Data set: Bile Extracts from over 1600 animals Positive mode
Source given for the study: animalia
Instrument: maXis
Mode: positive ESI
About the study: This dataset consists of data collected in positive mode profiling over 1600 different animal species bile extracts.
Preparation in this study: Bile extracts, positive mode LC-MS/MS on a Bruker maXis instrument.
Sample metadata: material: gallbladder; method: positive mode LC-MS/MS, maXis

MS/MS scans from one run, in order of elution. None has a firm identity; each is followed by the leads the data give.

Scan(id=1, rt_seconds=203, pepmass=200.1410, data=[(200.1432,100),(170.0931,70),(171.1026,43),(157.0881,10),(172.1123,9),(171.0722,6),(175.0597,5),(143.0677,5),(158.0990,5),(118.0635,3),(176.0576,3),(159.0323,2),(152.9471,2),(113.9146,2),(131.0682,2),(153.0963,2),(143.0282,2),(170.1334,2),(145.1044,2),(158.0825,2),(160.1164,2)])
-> Best ion formula, uncertain: C14H18N+.

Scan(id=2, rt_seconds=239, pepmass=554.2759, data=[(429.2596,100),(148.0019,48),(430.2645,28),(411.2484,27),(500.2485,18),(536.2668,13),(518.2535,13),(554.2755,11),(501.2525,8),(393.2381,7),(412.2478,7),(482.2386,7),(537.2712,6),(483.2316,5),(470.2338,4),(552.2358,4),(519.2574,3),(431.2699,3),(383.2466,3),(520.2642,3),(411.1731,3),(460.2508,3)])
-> [M+Na]+ of C26H45NO8S; a weak lead is CC(CCC(=O)NCCS(=O)(=O)O)C1CCC2C3C(O)CC4C(O)C(O)CCC4(C)C3CC(O)C12C or something close to it. Likely class: Steroids and steroid derivatives. (p = 0.51).
Possible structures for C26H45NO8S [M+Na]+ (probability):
  CC(CCC(=O)NCCS(=O)(=O)O)C1CCC2C3C(O)CC4C(O)C(O)CCC4(C)C3CC(O)C12C 0.03
  CC(CCC(=O)NCCS(=O)(=O)O)C1CCC2(O)C3C(O)CC4CC(O)CC(O)C4(C)C3CCC12C 0.03
  CC(CCC(=O)NCCS(=O)(=O)O)C1CCC2C3C(O)CC4(O)CC(O)CCC4(C)C3CC(O)C12C (in silico) 0.03
  CC(CCC(=O)NCCS(=O)(=O)O)C1C(O)CC2C3C(O)CC4CC(O)CCC4(C)C3CC(O)C21C (in silico) 0.03
  not listed 0.88

Scan(id=3, rt_seconds=268, pepmass=513.2884, data=[(462.2661,100),(337.2511,94,"C24H33O+"),(227.1430,62,"C16H19O+"),(208.0638,39),(126.0208,36),(209.1318,35,"C16H17+"),(227.1776,34,"C17H23+"),(319.2428,29,"C21H35S+"),(213.1628,27,"C16H21+"),(199.1470,23,"C15H19+"),(253.1940,21,"C19H25+"),(229.1572,19,"C16H21O+"),(159.1159,17,"C12H15+"),(415.3150,15),(295.2360,13),(215.1762,13),(169.1009,12,"C13H13+"),(211.1438,12),(185.1310,12,"C14H17+"),(173.1288,12),(248.0936,11),(171.1141,11)])
-> Ion C27H45O7S+, likely [M+H-2H2O]+ of C27H48O9S; structure open. Likely class: Steroids and steroid derivatives. A better scan would help confirm this. (p = 0.72).
Possible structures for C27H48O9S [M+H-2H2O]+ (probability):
  5beta-scymnol sulfate, CC(CCC(O)C(CO)COS(=O)(=O)O)C1CCC2C3C(O)CC4CC(O)CCC4(C)C3CC(O)C12C 0.32
  not listed 0.68

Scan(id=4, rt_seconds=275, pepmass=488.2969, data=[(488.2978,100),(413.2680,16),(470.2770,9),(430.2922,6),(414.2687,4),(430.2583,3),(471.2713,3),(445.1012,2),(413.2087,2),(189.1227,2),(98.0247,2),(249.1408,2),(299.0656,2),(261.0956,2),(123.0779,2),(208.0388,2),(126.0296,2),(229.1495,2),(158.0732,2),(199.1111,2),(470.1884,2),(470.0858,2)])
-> [M+Na]+ of C26H43NO6; a weak lead is glycocholic acid, CC(CCC(=O)NCC(=O)O)C1CCC2C3C(O)CC4CC(O)CCC4(C)C3CC(O)C12C or something close to it.

Scan(id=5, rt_seconds=278, pepmass=359.2570, data=[(341.2440,100,"C23H33O2+"),(199.1503,50),(171.1151,47,"C13H15+"),(159.1157,43,"C12H15+"),(213.1614,32,"C16H21+"),(185.1309,30,"C14H17+"),(107.0839,30,"C8H11+"),(145.0976,29),(231.1364,28,"C15H19O2+"),(342.2513,27,"C23H34O2+•"),(281.2265,26,"C21H29+"),(133.1032,21),(173.1297,20),(239.1783,20,"C18H23+"),(279.2120,19),(197.1317,18,"C15H17+"),(233.1577,18),(254.1966,18),(147.1160,18,"C11H15+"),(161.1300,17),(213.1332,17),(105.0692,16,"C8H9+")])
-> Likely Norcholic acid, CC(CC(=O)O)C1CCC2C3C(O)CC4CC(O)CCC4(C)C3CC(O)C12C (C23H38O5, [M+H-2H2O]+). Likely class: Steroids and steroid derivatives. (p = 0.74).
Possible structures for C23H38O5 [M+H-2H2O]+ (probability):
  Norcholic acid, CC(CC(=O)O)C1CCC2C3C(O)CC4CC(O)CCC4(C)C3CC(O)C12C 0.74
  Noravicholic acid, CC(CC(=O)O)C1C(O)CC2C3C(O)CC4CC(O)CCC4(C)C3CCC21C 0.05
  not listed 0.21

Scan(id=6, rt_seconds=331, pepmass=391.2822, data=[(355.2596,100,"C24H35O2+"),(213.1642,58,"C16H21+"),(133.1027,22),(145.1016,22,"C11H13+"),(199.1481,21,"C15H19+"),(356.2722,18),(161.1311,17,"C12H17+"),(119.0801,17),(247.1698,16,"C16H23O2+"),(159.1173,16),(147.1129,16),(173.1321,15,"C13H17+"),(261.1856,14),(245.1542,13),(207.1323,13),(105.0710,13),(309.2527,12),(214.1672,12),(109.0993,12),(107.0859,11,"C8H11+"),(337.2495,11,"C24H33O+"),(185.1297,10)])
-> Ion C24H39O4+, likely [M+H]+ of C24H38O4; structure open. Likely class: Steroids and steroid derivatives. A better scan would help confirm this. (p = 0.76).
Possible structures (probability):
  CC(CCC(=O)O)C1CCC2C3CC(=O)C4CC(O)CCC4(C)C3CCC12C as [M+H]+ 0.14
  3beta,7beta-Dihydroxychol-5-en-24-oic Acid, CC(CCC(=O)O)C1CCC2C3C(O)C=C4CC(O)CCC4(C)C3CCC12C as [M+H]+ 0.06
  Muricholic acid, CC(CCC(=O)O)C1CCC2C3C(O)C(O)C4CC(O)CCC4(C)C3CCC12C as [M+H-H2O]+ 0.04
  12alpha-hydroxy-3-oxo-5beta-cholan-24-oate, CC(CCC(=O)O)C1CCC2C3CCC4CC(=O)CCC4(C)C3CC(O)C12C as [M+H]+ 0.03
  not listed 0.73

Scan(id=7, rt_seconds=332, pepmass=426.3212, data=[(355.2626,100,"C24H35O2+"),(356.2669,26),(373.2759,13),(213.1591,12),(245.1523,11),(227.1750,9),(337.2506,8,"C24H33O+"),(255.2081,7),(259.1680,6),(261.1825,6),(214.1642,5),(247.1631,5),(273.1808,5),(199.1467,5,"C15H19+"),(147.1140,5),(187.1430,5),(227.1304,5),(173.1324,5,"C13H17+"),(254.2032,5),(169.0992,4,"C13H13+"),(319.2448,4,"C17H35O5+"),(215.1794,4,"C16H23+")])
-> Likely cholic acid, CC(CCC(=O)O)C1CCC2C3C(O)CC4CC(O)CCC4(C)C3CC(O)C12C or a close isomer (C24H40O5, [M+NH4]+). Likely class: Steroids and steroid derivatives. A better scan would help confirm this. (p = 0.83).
Possible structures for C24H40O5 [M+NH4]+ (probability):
  cholic acid, CC(CCC(=O)O)C1CCC2C3C(O)CC4CC(O)CCC4(C)C3CC(O)C12C 0.09
  1beta,3alpha,7alpha-Trihydroxy-5beta-cholan-24-oic Acid, CC(CCC(=O)O)C1CCC2C3C(O)CC4CC(O)CC(O)C4(C)C3CCC12C 0.06
  CC(C(=O)O)C(C)C1CCC2C3C(O)CC4CC(O)CCC4(C)C3CC(O)C12C 0.05
  avicholic acid, CC(CCC(=O)O)C1C(O)CC2C3C(O)CC4CC(O)CCC4(C)C3CCC21C 0.03
  not listed 0.77

Scan(id=8, rt_seconds=349, pepmass=590.3202, data=[(531.2512,100),(104.1069,61,"C5H14NO+"),(146.9800,42,"C2H5NaO4P+"),(532.2510,40,"C27H42NaO7P+•"),(337.1029,19),(407.2472,16),(487.2220,15),(533.2389,12),(531.1589,11),(590.3146,11,"C30H50NNaO7P+ precursor"),(387.2840,11,"C23H40NaO3+"),(145.1007,9,"C11H13+"),(531.1281,9),(355.2757,8),(133.0975,8),(105.1112,8),(385.2721,7),(131.0849,7,"C10H11+"),(159.1210,7),(121.0987,6),(147.9822,6),(117.0717,6)])
-> Ion formula C30H50NNaO7P+; adduct and structure open. Likely class: Glycerophospholipids. (p = 0.97)

Scan(id=9, rt_seconds=349, pepmass=391.2821, data=[(355.2621,100,"C24H35O2+"),(213.1635,51,"C16H21+"),(161.1321,38,"C12H17+"),(159.1175,23),(199.1445,21),(356.2505,19),(149.0242,18),(227.1894,18),(241.1950,17,"C18H25+"),(221.1503,16),(147.1133,14),(201.1523,14),(207.1308,14),(247.1668,14,"C16H23O2+"),(355.2123,14),(259.1656,14),(133.1012,13,"C10H13+"),(131.0835,12),(273.1808,12),(105.0667,11),(319.2399,11,"C24H31+"),(227.1481,10)])
-> Best ion formula, uncertain: C24H39O4+. Likely class: Steroids and steroid derivatives. A better scan would help confirm this. (p = 0.89).
Possible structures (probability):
  CC(CCC(=O)O)C1CCC2C3CC(=O)C4CC(O)CCC4(C)C3CCC12C as [M+H]+ 0.13
  3beta,7beta-Dihydroxychol-5-en-24-oic Acid, CC(CCC(=O)O)C1CCC2C3C(O)C=C4CC(O)CCC4(C)C3CCC12C as [M+H]+ 0.05
  Muricholic acid, CC(CCC(=O)O)C1CCC2C3C(O)C(O)C4CC(O)CCC4(C)C3CCC12C as [M+H-H2O]+ 0.03
  12alpha-hydroxy-3-oxo-5beta-cholan-24-oate, CC(CCC(=O)O)C1CCC2C3CCC4CC(=O)CCC4(C)C3CC(O)C12C as [M+H]+ 0.03
  not listed 0.76

Scan(id=10, rt_seconds=354, pepmass=926.6118, data=[(518.3194,100,"C26H49NO7P+"),(519.3231,27),(459.2468,27),(104.1060,14,"C5H14NO+"),(460.2534,7,"C22H38NO9+"),(520.3297,4),(461.2547,1)])
-> Best ion formula, uncertain: C50H89NO12P+. (p = 0.64)

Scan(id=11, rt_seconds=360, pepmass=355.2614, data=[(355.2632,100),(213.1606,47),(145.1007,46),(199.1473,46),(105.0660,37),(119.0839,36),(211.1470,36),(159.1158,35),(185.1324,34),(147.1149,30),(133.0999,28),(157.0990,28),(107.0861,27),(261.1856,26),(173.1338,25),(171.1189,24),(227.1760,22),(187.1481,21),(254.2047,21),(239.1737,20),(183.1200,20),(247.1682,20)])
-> Ion C24H35O2+, likely [M+H-2H2O]+ of C24H38O4; structure open.

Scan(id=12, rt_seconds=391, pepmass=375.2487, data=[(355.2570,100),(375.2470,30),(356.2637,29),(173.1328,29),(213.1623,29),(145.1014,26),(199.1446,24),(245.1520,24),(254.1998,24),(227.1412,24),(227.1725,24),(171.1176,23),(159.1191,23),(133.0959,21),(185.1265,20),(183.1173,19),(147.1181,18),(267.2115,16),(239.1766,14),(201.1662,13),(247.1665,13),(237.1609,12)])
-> Ion formula C21H36NaO4+; adduct and structure open. Another ion of the same compound would help confirm this.

Scan(id=13, rt_seconds=419, pepmass=629.2349, data=[(629.2336,100,"C34H38NaO10+ precursor"),(261.1091,48),(409.1234,36),(507.1981,14),(410.1245,7),(262.1112,7),(508.2039,5),(163.0736,2,"C10H11O2+"),(449.1476,2),(287.0853,2),(411.1383,2),(105.0355,1),(189.0159,1),(243.0977,1),(509.1940,1),(263.1184,1),(288.0926,1),(385.1495,1),(262.0620,1),(190.0153,1),(273.1718,1),(353.2677,1)])
-> Ion C34H38NaO10+, likely [M+Na]+ of C34H38O10; structure open. A better scan would help confirm this. (p = 0.74)

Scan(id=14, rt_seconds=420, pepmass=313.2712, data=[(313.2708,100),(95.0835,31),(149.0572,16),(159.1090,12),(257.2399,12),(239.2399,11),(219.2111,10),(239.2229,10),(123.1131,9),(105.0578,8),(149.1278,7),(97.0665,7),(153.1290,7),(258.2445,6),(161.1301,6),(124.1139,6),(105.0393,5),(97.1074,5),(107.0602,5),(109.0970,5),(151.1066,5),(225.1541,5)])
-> Best ion formula, uncertain: C19H37O3+. The call may need more than this one scan.

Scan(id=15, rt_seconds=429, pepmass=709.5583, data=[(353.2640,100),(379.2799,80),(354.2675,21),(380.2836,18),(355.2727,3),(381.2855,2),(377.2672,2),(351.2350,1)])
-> Best ion formula, uncertain: C39H79N2NaO5P+. Another ion of the same compound would help confirm this.

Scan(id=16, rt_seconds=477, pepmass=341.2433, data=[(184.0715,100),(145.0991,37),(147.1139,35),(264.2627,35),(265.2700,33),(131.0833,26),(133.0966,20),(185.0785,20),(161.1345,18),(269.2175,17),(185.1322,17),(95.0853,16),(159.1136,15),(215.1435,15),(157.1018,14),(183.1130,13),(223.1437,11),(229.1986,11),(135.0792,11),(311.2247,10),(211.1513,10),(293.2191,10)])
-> Fragments with one fitting formula: 95.0853 C7H11+.

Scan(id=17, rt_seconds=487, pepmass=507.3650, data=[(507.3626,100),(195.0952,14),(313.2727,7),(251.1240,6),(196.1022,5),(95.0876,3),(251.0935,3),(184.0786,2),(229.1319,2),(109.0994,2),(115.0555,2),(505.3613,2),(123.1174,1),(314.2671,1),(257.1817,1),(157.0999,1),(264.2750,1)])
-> Fragments with one fitting formula: 157.0999 C12H13+, 123.1174 C9H15+.

Scan(id=18, rt_seconds=496, pepmass=271.2609, data=[(271.2616,100,"C17H35O2+ precursor"),(117.0897,30,"C6H13O2+"),(103.0737,22,"C5H11O2+"),(131.1047,13,"C7H15O2+"),(135.1113,12),(145.1202,9),(95.0831,7),(121.1012,7,"C9H13+"),(109.1018,7,"C8H13+"),(111.0764,6),(201.1841,6,"C12H25O2+"),(219.2105,6,"C16H27+"),(97.0632,5,"C6H9O+"),(115.0742,5,"C6H11O2+"),(149.1293,5),(159.1349,4),(107.0810,4),(125.0941,4),(163.1462,4),(171.1068,4),(104.0773,4),(97.0983,4)])
-> Ion C17H35O2+, likely [M+H]+ of C17H34O2; structure open. Likely class: Fatty Acyls. (p = 0.95).
Possible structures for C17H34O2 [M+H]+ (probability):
  Methyl hexadecanoate, CCCCCCCCCCCCCCCC(=O)OC 0.30
  methyl 9,13-dimethyltetradecanoate, COC(=O)CCCCCCCC(C)CCCC(C)C 0.04
  not listed 0.66

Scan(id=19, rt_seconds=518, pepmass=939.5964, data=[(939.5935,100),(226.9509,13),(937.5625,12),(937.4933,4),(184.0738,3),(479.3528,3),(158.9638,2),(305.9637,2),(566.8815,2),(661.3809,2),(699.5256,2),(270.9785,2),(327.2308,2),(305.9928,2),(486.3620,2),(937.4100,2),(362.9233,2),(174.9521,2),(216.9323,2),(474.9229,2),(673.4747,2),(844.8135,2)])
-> Best ion formula, uncertain: C51H88O13P+. A better scan would help confirm this.

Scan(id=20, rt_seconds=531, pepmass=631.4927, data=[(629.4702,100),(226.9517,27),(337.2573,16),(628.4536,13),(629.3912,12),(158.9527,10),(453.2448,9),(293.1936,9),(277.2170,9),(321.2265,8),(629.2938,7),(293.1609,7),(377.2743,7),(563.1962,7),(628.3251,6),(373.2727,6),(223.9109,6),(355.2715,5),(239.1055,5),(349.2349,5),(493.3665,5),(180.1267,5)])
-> Best ion formula, uncertain: C39H67O6+. Some main peaks are unassigned, so the spectrum may be mixed.

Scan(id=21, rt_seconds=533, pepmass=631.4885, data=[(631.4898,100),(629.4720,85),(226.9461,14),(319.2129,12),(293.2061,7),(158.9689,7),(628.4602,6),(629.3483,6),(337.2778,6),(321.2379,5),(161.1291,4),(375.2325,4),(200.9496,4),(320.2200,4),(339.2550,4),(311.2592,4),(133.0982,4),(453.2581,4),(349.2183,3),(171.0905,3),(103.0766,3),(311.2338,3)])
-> Ion formula C37H68NaO6+; adduct and structure open. A better scan would help confirm this.

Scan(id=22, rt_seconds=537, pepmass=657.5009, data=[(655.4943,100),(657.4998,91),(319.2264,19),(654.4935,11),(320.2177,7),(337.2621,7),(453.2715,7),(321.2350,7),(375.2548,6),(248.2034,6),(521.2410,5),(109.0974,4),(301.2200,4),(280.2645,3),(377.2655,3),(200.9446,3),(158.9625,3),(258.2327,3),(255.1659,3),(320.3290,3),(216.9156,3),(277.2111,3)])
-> Best ion formula, uncertain: C39H70NaO6+. A better scan would help confirm this.
